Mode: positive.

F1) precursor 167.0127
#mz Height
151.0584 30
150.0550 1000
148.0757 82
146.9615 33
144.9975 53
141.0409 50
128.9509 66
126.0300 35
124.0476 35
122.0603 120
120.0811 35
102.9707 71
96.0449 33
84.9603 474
Reads as calcium adduct ion (CaC5H7N2O2+). A better scan would help confirm this. Confidence 0.87. Retention 0.3 min.

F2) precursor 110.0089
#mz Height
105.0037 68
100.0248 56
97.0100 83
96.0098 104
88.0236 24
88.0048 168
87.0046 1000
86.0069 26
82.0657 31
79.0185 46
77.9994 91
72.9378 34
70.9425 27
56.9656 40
Reads as magnesium adduct ion (MgC3H4NO2+). Confidence 0.94. Retention 0.3 min.

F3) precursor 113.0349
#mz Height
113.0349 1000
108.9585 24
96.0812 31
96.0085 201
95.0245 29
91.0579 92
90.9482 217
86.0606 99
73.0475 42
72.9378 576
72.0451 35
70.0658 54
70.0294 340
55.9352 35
Composition C4H5N2O2+; not identified further. Retention 0.3 min.

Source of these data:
Organism: Homo sapiens
Mass spectrometer: Q Exactive
Study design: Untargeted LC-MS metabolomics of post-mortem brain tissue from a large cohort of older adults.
Material: brain tissue
Dataset: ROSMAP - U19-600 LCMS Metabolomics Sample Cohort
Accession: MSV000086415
